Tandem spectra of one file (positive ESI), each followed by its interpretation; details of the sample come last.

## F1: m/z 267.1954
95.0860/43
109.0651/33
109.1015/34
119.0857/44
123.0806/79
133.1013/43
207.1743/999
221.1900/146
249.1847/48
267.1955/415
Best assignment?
C16H27O3+; most likely C16H26O3 as [M+H]+. No structure assigned. Observed at 637 s.
Structure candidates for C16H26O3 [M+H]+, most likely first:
13% CCCCCCCc1oc(CCC(=O)O)c(C)c1C (in silico)
3% CCCCCCc1oc(CCCC(=O)O)c(C)c1C (in silico)
84% something else
Peaks:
m/z 267.1955 C16H27O3+ (precursor)
m/z 249.1847 C16H25O2+ loss of H2O
m/z 221.1900 C15H25O+ loss of CH2O2
m/z 207.1743 C14H23O+ loss of C2H4O2
m/z 133.1013 C10H13+
m/z 123.0806 C8H11O+
m/z 119.0857 C9H11+
m/z 95.0860 C7H11+

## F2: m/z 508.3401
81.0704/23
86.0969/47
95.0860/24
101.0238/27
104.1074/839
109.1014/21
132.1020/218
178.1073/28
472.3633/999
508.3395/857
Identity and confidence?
Fragments with one fitting formula: 132.1020 C6H14NO2+, 104.1074 C5H14NO+. Possible markers: 104.1074 (choline). Formula: undetermined. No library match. Observed at 638 s.

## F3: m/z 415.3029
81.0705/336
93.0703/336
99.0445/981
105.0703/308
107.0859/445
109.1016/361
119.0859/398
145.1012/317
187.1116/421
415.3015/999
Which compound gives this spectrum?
Fragments with one fitting formula: 145.1012 C11H13+, 119.0859 C9H11+, 109.1016 C8H13+, 107.0859 C8H11+, 105.0703 C8H9+, 99.0445 C5H7O2+, 93.0703 C7H9+, 81.0705 C6H9+. Formula: undetermined. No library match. Observed at 639 s.

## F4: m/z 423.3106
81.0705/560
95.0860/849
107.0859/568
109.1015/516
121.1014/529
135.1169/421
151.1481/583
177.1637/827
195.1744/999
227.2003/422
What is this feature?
C25H43O5+; most likely C25H42O5 as [M+H]+. No structure assigned. Observed at 641 s.
Peaks:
m/z 227.2003 C14H27O2+
m/z 195.1744 C13H23O+
m/z 177.1637 C13H21+
m/z 151.1481 C11H19+
m/z 135.1169 C10H15+
m/z 121.1014 C9H13+
m/z 109.1015 C8H13+
m/z 107.0859 C8H11+
m/z 95.0860 C7H11+
m/z 81.0705 C6H9+

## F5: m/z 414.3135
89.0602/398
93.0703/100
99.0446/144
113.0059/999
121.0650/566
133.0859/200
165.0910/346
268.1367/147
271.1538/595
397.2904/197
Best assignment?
Fragments with one fitting formula: 133.0859 C6H13O3+, 121.0650 C8H9O+, 99.0446 C5H7O2+, 93.0703 C7H9+, 89.0602 C4H9O2+. Possible markers: 133.0859 (polyethylene glycol unit), 89.0602 (polyethylene glycol unit). Formula: undetermined. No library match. Observed at 644 s.

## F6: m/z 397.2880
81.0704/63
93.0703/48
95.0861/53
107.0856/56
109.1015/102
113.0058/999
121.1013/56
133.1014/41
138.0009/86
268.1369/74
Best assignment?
Fragments with one fitting formula: 121.1013 C9H13+, 109.1015 C8H13+, 107.0856 C8H11+, 95.0861 C7H11+, 81.0704 C6H9+. Formula candidates: C22H41N2O2S+, score 0.13. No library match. Observed at 645 s.

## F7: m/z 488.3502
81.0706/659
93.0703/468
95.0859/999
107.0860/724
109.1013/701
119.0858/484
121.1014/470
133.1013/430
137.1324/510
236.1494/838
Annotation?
Fragments with one fitting formula: 137.1324 C10H17+, 133.1013 C10H13+, 121.1014 C9H13+, 119.0858 C9H11+, 109.1013 C8H13+, 107.0860 C8H11+, 95.0859 C7H11+, 93.0703 C7H9+, 81.0706 C6H9+. Formula candidates: C26H51NO5P+, score 0.11. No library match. Observed at 647 s.

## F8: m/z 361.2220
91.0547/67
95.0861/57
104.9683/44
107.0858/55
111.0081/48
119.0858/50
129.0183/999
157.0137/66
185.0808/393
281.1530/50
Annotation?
Tentatively Tributyl citrate, CCCCOC(=O)CC(O)(CC(=O)OCCCC)C(=O)OCCCC or a related isomer (C18H32O7, [M+H]+). Observed at 647 s.
Peaks:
m/z 185.0808 C9H13O4+
m/z 157.0137 C6H5O5+
m/z 129.0183 C5H5O4+
m/z 119.0858 C9H11+
m/z 111.0081 C5H3O3+
m/z 107.0858 C8H11+
m/z 95.0861 C7H11+
m/z 91.0547 C7H7+

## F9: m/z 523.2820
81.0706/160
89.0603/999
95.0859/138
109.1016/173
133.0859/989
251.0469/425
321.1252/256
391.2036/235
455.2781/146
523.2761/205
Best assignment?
Fragments with one fitting formula: 133.0859 C6H13O3+, 109.1016 C8H13+, 95.0859 C7H11+, 89.0603 C4H9O2+. Possible markers: 133.0859 (polyethylene glycol unit), 89.0603 (polyethylene glycol unit). Formula candidates: C28H44O7P+, score 0.45. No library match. Observed at 650 s.

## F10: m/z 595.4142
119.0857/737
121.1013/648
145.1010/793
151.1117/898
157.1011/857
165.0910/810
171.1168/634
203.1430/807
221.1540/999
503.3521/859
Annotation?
Fragments with one fitting formula: 121.1013 C9H13+, 119.0857 C9H11+. Formula: undetermined. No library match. Observed at 652 s.

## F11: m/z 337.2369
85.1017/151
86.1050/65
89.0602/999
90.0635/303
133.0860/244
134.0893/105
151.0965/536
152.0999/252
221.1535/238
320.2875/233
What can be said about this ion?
C20H33O4+; most likely C20H32O4 as [M+H]+. No structure assigned. Observed at 653 s.
Peaks:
m/z 221.1535 C14H21O2+
m/z 151.0965 C6H15O4+
m/z 85.1017 C6H13+

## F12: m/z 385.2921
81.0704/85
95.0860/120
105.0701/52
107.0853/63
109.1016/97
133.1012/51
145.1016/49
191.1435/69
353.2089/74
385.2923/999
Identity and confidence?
Tentatively 3,6,9,12-Tetraoxatetracosan-1-ol, CCCCCCCCCCCCOCCOCCOCCOCCO or a related isomer (C20H42O5, [M+Na]+). Class: Organooxygen compounds. Another ion of the same compound would help confirm this. Observed at 655 s.
Peaks:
m/z 385.2923 C20H42NaO5+ (precursor)
m/z 191.1435 C13H19O+
m/z 145.1016 C11H13+
m/z 133.1012 C10H13+
m/z 109.1016 C8H13+
m/z 107.0853 C8H11+
m/z 105.0701 C8H9+
m/z 95.0860 C7H11+
m/z 81.0704 C6H9+

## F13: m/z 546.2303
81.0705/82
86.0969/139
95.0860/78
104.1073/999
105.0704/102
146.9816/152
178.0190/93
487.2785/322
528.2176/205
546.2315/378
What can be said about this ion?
Fragments with one fitting formula: 105.0704 C8H9+, 104.1073 C5H14NO+, 95.0860 C7H11+, 86.0969 C5H12N+, 81.0705 C6H9+. Possible markers: 104.1073 (choline). Formula: undetermined. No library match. Observed at 657 s.

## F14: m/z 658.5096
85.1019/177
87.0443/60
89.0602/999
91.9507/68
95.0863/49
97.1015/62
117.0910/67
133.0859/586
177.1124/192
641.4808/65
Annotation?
Tentatively C13-Alcohol-10-ethoxylate, CCCCCCCCCCCCCOCCOCCOCCOCCOCCOCCOCCOCCOCCOCCO or a related isomer (C33H68O11, [M+NH4]+). Observed at 662 s.
Structure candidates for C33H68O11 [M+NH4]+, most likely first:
41% C13-Alcohol-10-ethoxylate, CCCCCCCCCCCCCOCCOCCOCCOCCOCCOCCOCCOCCOCCOCCO
5% CC(C)CCCCCCCCCCOCCOCCOCCOCCOCCOCCOCCOCCOCCOCCO
54% something else
Peaks:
m/z 177.1124 C8H17O4+
m/z 133.0859 C6H13O3+
m/z 117.0910 C6H13O2+
m/z 97.1015 C7H13+
m/z 95.0863 C7H11+
m/z 89.0602 C4H9O2+
m/z 87.0443 C4H7O2+
m/z 85.1019 C6H13+

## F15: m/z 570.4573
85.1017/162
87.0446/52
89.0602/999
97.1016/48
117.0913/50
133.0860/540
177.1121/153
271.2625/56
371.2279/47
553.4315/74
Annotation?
C29H64NO9+; most likely C29H60O9 as [M+NH4]+. No structure assigned. Observed at 663 s.
Structure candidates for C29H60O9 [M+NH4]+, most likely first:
24% CCCCCCCCCCCCCOCCOCCOCCOCCOCCOCCOCCOCCO
4% CCCCCCCCCCCCOCCOCCOCCOCCOCCOCCOCCOCCOC
3% CC(C)CCCCCCCCCCOCCOCCOCCOCCOCCOCCOCCOCCO
69% something else
Peaks:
m/z 553.4315 C29H61O9+ loss of NH3
m/z 371.2279 C16H35O9+
m/z 177.1121 C8H17O4+
m/z 133.0860 C6H13O3+
m/z 117.0913 C6H13O2+
m/z 97.1016 C7H13+
m/z 89.0602 C4H9O2+
m/z 87.0446 C4H7O2+
m/z 85.1017 C6H13+

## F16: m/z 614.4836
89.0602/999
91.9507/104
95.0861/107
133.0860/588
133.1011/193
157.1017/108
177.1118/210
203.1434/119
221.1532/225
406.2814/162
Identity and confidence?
Best ion formula, uncertain: C31H68NO10+. Observed at 663 s.
Structure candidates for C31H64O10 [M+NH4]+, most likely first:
13% CCCCCCCCCCCCCOCCOCCOCCOCCOCCOCCOCCOCCOCCO
87% something else
Peaks:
m/z 203.1434 C14H19O+
m/z 177.1118 C8H17O4+
m/z 157.1017 C12H13+
m/z 133.1011 C10H13+
m/z 133.0860 C6H13O3+
m/z 95.0861 C7H11+
m/z 89.0602 C4H9O2+

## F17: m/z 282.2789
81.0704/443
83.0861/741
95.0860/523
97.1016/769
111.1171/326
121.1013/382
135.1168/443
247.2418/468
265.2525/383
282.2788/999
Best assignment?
Tentatively the lipid FA 18:1 amide (C18H35NO, [M+H]+). Observed at 671 s.
Peaks:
m/z 282.2788 C18H36NO+ (precursor)
m/z 265.2525 C18H33O+ loss of NH3
m/z 247.2418 C18H31+ loss of H2O + NH3
m/z 135.1168 C10H15+
m/z 121.1013 C9H13+
m/z 111.1171 C8H15+
m/z 97.1016 C7H13+
m/z 95.0860 C7H11+
m/z 83.0861 C6H11+
m/z 81.0704 C6H9+

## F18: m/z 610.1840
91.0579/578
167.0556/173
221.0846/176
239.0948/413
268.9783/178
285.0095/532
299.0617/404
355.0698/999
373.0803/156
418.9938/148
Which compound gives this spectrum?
Reads as siloxane background ion. Observed at 674 s.

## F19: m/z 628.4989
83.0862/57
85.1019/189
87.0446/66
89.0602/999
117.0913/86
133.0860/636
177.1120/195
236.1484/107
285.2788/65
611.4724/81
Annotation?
Tentatively CCCCCCCCCCCCCCOCCOCCOCCOCCOCCOCCOCCOCCOCCO or a related isomer (C32H66O10, [M+NH4]+). Class: Organooxygen compounds. Observed at 675 s.
Structure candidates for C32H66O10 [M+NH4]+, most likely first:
68% CCCCCCCCCCCCCCOCCOCCOCCOCCOCCOCCOCCOCCOCCO
32% something else
Peaks:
m/z 285.2788 C18H37O2+
m/z 177.1120 C8H17O4+
m/z 133.0860 C6H13O3+
m/z 117.0913 C6H13O2+
m/z 89.0602 C4H9O2+
m/z 87.0446 C4H7O2+
m/z 85.1019 C6H13+
m/z 83.0862 C6H11+

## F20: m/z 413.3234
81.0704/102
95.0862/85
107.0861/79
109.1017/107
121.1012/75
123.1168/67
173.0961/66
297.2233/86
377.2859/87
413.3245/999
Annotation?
Tentatively 2-[2-[2-(2-tetradecoxyethoxy)ethoxy]ethoxy]ethanol, CCCCCCCCCCCCCCOCCOCCOCCOCCO or a related isomer (C22H46O5, [M+Na]+). Class: Organooxygen compounds. Another ion of the same compound would help confirm this. Observed at 680 s.
Peaks:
m/z 413.3245 C22H46NaO5+ (precursor)
m/z 123.1168 C9H15+
m/z 121.1012 C9H13+
m/z 109.1017 C8H13+
m/z 107.0861 C8H11+
m/z 95.0862 C7H11+
m/z 81.0704 C6H9+

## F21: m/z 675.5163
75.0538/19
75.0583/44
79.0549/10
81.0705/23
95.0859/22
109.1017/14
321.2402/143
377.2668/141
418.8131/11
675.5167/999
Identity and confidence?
Best ion formula, uncertain: C39H72NaO7+. Observed at 710 s.
Peaks:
m/z 675.5167 C39H72NaO7+ (precursor)
m/z 377.2668 C21H38NaO4+
m/z 321.2402 C18H34NaO3+
m/z 109.1017 C8H13+
m/z 95.0859 C7H11+
m/z 81.0705 C6H9+
m/z 79.0549 C6H7+

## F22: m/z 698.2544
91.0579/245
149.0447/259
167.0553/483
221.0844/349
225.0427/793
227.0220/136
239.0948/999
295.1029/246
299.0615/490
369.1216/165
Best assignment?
Reads as siloxane background ion. Observed at 754 s.

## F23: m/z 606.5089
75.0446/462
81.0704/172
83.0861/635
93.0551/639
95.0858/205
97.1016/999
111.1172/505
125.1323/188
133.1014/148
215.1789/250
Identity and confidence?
Best ion formula, uncertain: C37H68NO5+. Observed at 760 s.
Peaks:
m/z 133.1014 C10H13+
m/z 125.1323 C9H17+
m/z 111.1172 C8H15+
m/z 97.1016 C7H13+
m/z 95.0858 C7H11+
m/z 93.0551 C3H9O3+
m/z 83.0861 C6H11+
m/z 81.0704 C6H9+
m/z 75.0446 C3H7O2+

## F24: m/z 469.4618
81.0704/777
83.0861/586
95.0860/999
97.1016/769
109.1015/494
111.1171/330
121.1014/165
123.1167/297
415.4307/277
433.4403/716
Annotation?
C30H61O3+; most likely C30H60O3 as [M+H]+. No structure assigned. Class: Fatty Acyls. Observed at 763 s.
Peaks:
m/z 433.4403 C30H57O+ loss of 2 H2O
m/z 415.4307 C30H55+ loss of 3 H2O
m/z 123.1167 C9H15+
m/z 121.1014 C9H13+
m/z 111.1171 C8H15+
m/z 109.1015 C8H13+
m/z 97.1016 C7H13+
m/z 95.0860 C7H11+
m/z 83.0861 C6H11+
m/z 81.0704 C6H9+

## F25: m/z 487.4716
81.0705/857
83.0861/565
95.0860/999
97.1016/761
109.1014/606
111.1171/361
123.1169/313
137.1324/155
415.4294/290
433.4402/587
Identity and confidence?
Tentatively triacontane-1,3,27,29-tetrol, CC(O)CC(O)CCCCCCCCCCCCCCCCCCCCCCCC(O)CCO or a related isomer (C30H62O4, [M+H]+). Class: Fatty Acyls. Observed at 766 s.
Structure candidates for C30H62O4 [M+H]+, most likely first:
15% triacontane-1,3,27,29-tetrol, CC(O)CC(O)CCCCCCCCCCCCCCCCCCCCCCCC(O)CCO
85% something else
Peaks:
m/z 137.1324 C10H17+
m/z 123.1169 C9H15+
m/z 111.1171 C8H15+
m/z 109.1014 C8H13+
m/z 97.1016 C7H13+
m/z 95.0860 C7H11+
m/z 83.0861 C6H11+
m/z 81.0705 C6H9+

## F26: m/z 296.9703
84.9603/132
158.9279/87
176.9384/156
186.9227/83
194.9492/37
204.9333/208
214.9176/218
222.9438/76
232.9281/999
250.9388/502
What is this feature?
Reads as inorganic or metal-containing ion. Observed at 792 s.

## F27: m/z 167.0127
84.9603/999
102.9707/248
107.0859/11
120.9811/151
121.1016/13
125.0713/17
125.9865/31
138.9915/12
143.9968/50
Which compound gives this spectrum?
Reads as inorganic or metal-containing ion. Observed at 851 s.

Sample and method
Source given for the study: environmental samples
Acquired on: Q Exactive
Extract: solid-phase extraction, PPL cartridge
Material: seawater dissolved organic matter
Setting: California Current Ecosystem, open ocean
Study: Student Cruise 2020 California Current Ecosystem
